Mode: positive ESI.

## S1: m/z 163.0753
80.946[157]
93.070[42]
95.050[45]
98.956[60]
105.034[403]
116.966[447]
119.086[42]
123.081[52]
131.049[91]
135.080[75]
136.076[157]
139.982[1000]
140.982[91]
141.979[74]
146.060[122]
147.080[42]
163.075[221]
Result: Fragment formulas: 131.049 C9H7O+, 119.086 C9H11+, 105.034 C7H5O+, 95.050 C6H7O+, 93.070 C7H9+. Composition C10H11O2+; not identified further. Some main peaks are unassigned, so the spectrum may be mixed. tR 0.8 min.

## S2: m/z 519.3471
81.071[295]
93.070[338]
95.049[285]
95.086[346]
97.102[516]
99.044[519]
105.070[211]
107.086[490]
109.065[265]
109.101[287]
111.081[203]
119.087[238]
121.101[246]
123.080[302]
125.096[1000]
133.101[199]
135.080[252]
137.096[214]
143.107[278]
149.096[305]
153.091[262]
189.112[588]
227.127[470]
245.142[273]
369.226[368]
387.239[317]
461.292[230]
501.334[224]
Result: Fragments with one fitting formula: 107.086 C8H11+, 99.044 C5H7O2+, 97.102 C7H13+. Tentative formulas, best first: C26H51N2O6S+ (95% of fragment height). tR 4.2 min.

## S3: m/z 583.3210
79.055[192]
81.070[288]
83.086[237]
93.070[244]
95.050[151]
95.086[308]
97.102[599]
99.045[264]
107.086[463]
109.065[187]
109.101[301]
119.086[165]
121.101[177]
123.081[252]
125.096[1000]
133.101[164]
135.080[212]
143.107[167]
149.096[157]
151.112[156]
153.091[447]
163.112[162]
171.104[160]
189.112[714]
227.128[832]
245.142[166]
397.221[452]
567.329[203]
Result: Fragments with one fitting formula: 107.086 C8H11+, 97.102 C7H13+, 95.086 C7H11+. Tentative formulas, best first: C29H47N2O10+ (100% of fragment height). tR 4.9 min.

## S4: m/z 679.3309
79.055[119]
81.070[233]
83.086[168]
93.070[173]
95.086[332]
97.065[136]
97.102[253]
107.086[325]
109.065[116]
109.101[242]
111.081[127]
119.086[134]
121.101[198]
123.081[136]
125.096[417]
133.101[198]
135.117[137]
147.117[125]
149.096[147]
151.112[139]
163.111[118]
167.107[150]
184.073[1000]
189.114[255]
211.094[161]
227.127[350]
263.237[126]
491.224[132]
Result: Fragments with one fitting formula: 107.086 C8H11+, 97.102 C7H13+, 95.086 C7H11+. tR 5.0 min.

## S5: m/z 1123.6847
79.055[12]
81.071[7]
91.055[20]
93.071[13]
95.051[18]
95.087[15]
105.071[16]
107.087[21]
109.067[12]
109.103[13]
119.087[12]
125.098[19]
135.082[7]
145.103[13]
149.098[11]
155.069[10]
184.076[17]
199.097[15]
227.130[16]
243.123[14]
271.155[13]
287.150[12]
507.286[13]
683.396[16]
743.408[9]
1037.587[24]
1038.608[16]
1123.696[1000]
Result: Fragments with one fitting formula: 91.055 C7H7+, 81.071 C6H9+. Commonly read as 91.055 (benzyl or tropylium), though other structures fit. tR 5.3 min.

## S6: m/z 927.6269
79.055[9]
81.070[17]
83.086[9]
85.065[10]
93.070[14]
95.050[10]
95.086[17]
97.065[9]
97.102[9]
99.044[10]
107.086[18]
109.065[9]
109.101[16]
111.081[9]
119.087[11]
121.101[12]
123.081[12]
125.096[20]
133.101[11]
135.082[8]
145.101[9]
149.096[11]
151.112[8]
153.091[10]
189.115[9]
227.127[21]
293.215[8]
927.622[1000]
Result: Ion C45H92NaO17+, likely [M+Na]+ of C45H92O17; structure open. This ion alone may not settle the call. Estimated probability 0.76. tR 5.4 min.

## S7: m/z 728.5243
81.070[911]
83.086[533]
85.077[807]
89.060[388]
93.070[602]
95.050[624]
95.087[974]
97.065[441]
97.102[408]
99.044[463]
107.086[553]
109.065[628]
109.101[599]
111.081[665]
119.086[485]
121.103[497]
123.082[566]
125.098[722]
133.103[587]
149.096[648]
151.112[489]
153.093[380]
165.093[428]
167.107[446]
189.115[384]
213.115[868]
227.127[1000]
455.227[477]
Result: Fragments with one fitting formula: 111.081 C7H11O+, 85.077 C4H9N2+, 81.070 C6H9+. tR 5.9 min.

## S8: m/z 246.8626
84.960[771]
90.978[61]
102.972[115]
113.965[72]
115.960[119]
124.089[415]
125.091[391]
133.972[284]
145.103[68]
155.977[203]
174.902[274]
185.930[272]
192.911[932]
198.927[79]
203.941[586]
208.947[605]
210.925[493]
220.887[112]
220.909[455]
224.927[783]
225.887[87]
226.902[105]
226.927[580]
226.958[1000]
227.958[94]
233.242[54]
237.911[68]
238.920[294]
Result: Likely inorganic or metal-containing ion. Estimated probability 0.80. tR 8.0 min.

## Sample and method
Listed for the study as a whole: Homo sapiens, environmental samples
MS platform: Orbitrap (Q-Exactive)
Preparation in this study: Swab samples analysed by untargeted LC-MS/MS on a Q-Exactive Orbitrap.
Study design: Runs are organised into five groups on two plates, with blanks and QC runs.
Run details: material: swab
